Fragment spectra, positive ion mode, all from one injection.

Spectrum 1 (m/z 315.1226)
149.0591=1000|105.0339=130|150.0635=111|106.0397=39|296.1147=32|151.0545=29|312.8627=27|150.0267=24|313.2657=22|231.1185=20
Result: Likely Diethylene glycol dibenzoate, O=C(OCCOCCOC(=O)c1ccccc1)c1ccccc1 (C18H18O5, [M+H]+). Retention time: 157 s.
Assigned peaks: 105.0339 C7H5O+ benzoyl; 149.0591 C9H9O2+ (piece *CCOC(=O)c1ccccc1)
Ranked candidates for C18H18O5 [M+H]+: Diethylene glycol dibenzoate, O=C(OCCOCCOC(=O)c1ccccc1)c1ccccc1 (84%); other (16%)

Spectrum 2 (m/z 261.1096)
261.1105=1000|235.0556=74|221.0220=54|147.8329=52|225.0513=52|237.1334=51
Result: Best ion formula, uncertain: C13H18NaO4+. Another ion of the same compound would help confirm this. Retention time: 174 s.

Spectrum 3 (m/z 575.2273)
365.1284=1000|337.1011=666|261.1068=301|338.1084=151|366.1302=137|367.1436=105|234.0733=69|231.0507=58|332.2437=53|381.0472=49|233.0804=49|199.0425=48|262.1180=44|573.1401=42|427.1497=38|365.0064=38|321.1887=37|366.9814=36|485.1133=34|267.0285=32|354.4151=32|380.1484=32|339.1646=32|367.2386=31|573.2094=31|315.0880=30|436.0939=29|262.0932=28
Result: Best ion formula, uncertain: C31H36NaO9+. This scan alone may not settle the call. Much of the strong signal is not assigned to this ion. Retention time: 181 s.

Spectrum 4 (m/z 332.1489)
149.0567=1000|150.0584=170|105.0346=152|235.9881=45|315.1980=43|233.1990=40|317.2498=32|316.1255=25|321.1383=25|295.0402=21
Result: Composition C18H22NO5+; not identified further. This scan alone may not settle the call. Much of the strong signal is not assigned to this ion. Retention time: 155 s.

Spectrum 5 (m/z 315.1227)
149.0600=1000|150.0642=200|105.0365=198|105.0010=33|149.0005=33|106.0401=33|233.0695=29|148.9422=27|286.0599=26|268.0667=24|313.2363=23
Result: Likely Diethylene glycol dibenzoate, O=C(OCCOCCOC(=O)c1ccccc1)c1ccccc1 (C18H18O5, [M+H]+). This scan alone may not settle the call. Retention time: 122 s.
Assigned peaks: 149.0600 C9H9O2+ (piece *CCOC(=O)c1ccccc1)
Ranked candidates for C18H18O5 [M+H]+: Diethylene glycol dibenzoate, O=C(OCCOCCOC(=O)c1ccccc1)c1ccccc1 (87%); other (13%)

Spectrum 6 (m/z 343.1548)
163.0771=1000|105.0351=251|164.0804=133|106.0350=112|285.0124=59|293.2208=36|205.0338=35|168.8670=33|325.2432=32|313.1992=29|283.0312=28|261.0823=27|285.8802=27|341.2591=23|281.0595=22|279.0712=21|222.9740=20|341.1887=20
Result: Likely Di(propylene glycol) dibenzoate, CC(COCC(C)OC(=O)c1ccccc1)OC(=O)c1ccccc1 or a close isomer (C20H22O5, [M+H]+). This scan alone may not settle the call. Retention time: 178 s.
Assigned peaks: 105.0351 C7H5O+; 163.0771 C10H11O2+
Ranked candidates for C20H22O5 [M+H]+: Di(propylene glycol) dibenzoate, CC(COCC(C)OC(=O)c1ccccc1)OC(=O)c1ccccc1 (47%); 2-(2-benzoyloxypropoxy)propyl benzoate, CC(COC(=O)c1ccccc1)OCC(C)OC(=O)c1ccccc1 (7%); 3-(3-benzoyloxypropoxy)propyl benzoate, O=C(OCCCOCCCOC(=O)c1ccccc1)c1ccccc1 (5%); other (41%)

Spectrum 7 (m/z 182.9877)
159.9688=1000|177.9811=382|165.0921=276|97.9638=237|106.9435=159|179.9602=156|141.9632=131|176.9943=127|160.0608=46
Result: Reads as inorganic or metal-containing ion. This scan alone may not settle the call. Retention time: 161 s.

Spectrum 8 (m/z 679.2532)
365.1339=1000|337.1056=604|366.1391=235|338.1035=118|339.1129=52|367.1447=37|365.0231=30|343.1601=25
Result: Ranked ion formulas (unconfirmed): C26H48O18P+ 0.09. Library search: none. Retention time: 138 s.

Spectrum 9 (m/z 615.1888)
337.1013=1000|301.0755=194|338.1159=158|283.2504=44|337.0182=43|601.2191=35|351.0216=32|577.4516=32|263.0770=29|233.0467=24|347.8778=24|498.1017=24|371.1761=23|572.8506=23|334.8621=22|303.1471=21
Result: Formula: undetermined. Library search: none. Retention time: 145 s.

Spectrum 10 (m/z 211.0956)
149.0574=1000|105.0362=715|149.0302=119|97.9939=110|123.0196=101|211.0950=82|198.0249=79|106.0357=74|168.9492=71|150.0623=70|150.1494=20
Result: Composition C11H15O4+; not identified further. This scan alone may not settle the call. Much of the strong signal is not assigned to this ion. Retention time: 178 s.

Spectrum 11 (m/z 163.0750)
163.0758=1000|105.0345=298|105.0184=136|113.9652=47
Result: C10H11O2+; most likely C10H10O2 as [M+H]+. No structure assigned. Retention time: 139 s.
Assigned peaks: 105.0345 C7H5O+; 163.0758 C10H11O2+ (precursor)
Ranked candidates for C10H10O2 [M+H]+: Benzoylacetone, CC(=O)CC(=O)c1ccccc1 (35%); Allyl benzoate, C=CCOC(=O)c1ccccc1 (11%); 1-(7-methoxycyclohepta-1,3,4,6-tetraen-1-yl)ethanone, COC1=CC=C=CC=C1C(C)=O (7%); other (47%)

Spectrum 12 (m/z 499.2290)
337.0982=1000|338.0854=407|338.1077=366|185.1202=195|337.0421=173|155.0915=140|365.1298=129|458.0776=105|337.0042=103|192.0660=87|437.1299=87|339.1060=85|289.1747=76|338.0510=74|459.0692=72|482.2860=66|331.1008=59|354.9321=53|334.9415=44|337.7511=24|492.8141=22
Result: Composition C26H36NaO8+; not identified further. Another ion of the same compound would help confirm this. Much of the strong signal is not assigned to this ion. Retention time: 179 s.

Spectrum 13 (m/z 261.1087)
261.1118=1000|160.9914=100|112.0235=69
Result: Best ion formula, uncertain: C13H18NaO4+. Another ion of the same compound would help confirm this. Retention time: 139 s.

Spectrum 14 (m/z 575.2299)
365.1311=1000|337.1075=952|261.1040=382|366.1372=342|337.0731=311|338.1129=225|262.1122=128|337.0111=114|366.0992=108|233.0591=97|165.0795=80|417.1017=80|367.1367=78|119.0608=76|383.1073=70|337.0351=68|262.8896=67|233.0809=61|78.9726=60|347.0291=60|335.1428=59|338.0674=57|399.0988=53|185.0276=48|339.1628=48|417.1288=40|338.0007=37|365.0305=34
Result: Best ion formula, uncertain: C31H36NaO9+. This scan alone may not settle the call. Much of the strong signal is not assigned to this ion. Retention time: 142 s.

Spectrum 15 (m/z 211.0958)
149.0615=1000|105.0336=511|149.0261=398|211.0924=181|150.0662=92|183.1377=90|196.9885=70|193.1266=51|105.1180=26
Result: Likely 2-(2-Hydroxyethoxy)ethyl benzoate, O=C(OCCOCCO)c1ccccc1 (C11H14O4, [M+H]+). Class: Benzene and substituted derivatives. Retention time: 141 s.
Assigned peaks: 105.0336 C7H5O+ benzoyl; 149.0615 C9H9O2+ (piece *CCOC(=O)c1ccccc1)
Ranked candidates for C11H14O4 [M+H]+: 2-(2-Hydroxyethoxy)ethyl benzoate, O=C(OCCOCCO)c1ccccc1 (73%); other (27%)

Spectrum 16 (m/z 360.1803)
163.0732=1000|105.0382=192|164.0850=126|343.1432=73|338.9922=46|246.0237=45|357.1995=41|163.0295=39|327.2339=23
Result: Best ion formula, uncertain: C20H26NO5+. This scan alone may not settle the call. Much of the strong signal is not assigned to this ion. Retention time: 143 s.

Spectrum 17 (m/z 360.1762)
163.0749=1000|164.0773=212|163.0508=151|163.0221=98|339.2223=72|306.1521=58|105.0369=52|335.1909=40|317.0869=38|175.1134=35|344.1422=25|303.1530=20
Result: Likely Di(propylene glycol) dibenzoate, CC(COCC(C)OC(=O)c1ccccc1)OC(=O)c1ccccc1 or a close isomer (C20H22O5, [M+NH4]+). Class: Benzene and substituted derivatives. This scan alone may not settle the call. Retention time: 181 s.
Assigned peaks: 163.0749 C10H11O2+; 306.1521 C20H20NO2+
Ranked candidates for C20H22O5 [M+NH4]+: Di(propylene glycol) dibenzoate, CC(COCC(C)OC(=O)c1ccccc1)OC(=O)c1ccccc1 (46%); 2-(2-benzoyloxypropoxy)propyl benzoate, CC(COC(=O)c1ccccc1)OCC(C)OC(=O)c1ccccc1 (19%); 2-(1-benzoyloxypropan-2-yloxy)propyl benzoate, CC(COC(=O)c1ccccc1)OC(C)COC(=O)c1ccccc1 (9%); 3-(3-benzoyloxypropoxy)propyl benzoate, O=C(OCCCOCCCOC(=O)c1ccccc1)c1ccccc1 (8%); other (18%)

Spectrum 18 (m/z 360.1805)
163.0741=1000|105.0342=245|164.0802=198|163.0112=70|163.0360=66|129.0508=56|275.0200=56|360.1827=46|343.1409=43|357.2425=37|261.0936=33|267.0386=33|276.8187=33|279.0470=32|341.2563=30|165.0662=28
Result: Likely Di(propylene glycol) dibenzoate, CC(COCC(C)OC(=O)c1ccccc1)OC(=O)c1ccccc1 or a close isomer (C20H22O5, [M+NH4]+). Class: Benzene and substituted derivatives. This scan alone may not settle the call. Retention time: 177 s.
Assigned peaks: 105.0342 C7H5O+; 163.0741 C10H11O2+; 360.1827 C20H26NO5+ (precursor)
Ranked candidates for C20H22O5 [M+NH4]+: Di(propylene glycol) dibenzoate, CC(COCC(C)OC(=O)c1ccccc1)OC(=O)c1ccccc1 (46%); 2-(2-benzoyloxypropoxy)propyl benzoate, CC(COC(=O)c1ccccc1)OCC(C)OC(=O)c1ccccc1 (19%); 2-(1-benzoyloxypropan-2-yloxy)propyl benzoate, CC(COC(=O)c1ccccc1)OC(C)COC(=O)c1ccccc1 (9%); 3-(3-benzoyloxypropoxy)propyl benzoate, O=C(OCCCOCCCOC(=O)c1ccccc1)c1ccccc1 (8%); other (18%)

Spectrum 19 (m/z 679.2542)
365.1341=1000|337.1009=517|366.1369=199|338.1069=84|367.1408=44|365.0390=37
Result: Ranked ion formulas (unconfirmed): C33H43O15+ 0.34; C31H44NaO15+ 0.14; C28H43N2O17+ 0.09. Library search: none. Retention time: 173 s.

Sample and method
MS platform: maXis
Study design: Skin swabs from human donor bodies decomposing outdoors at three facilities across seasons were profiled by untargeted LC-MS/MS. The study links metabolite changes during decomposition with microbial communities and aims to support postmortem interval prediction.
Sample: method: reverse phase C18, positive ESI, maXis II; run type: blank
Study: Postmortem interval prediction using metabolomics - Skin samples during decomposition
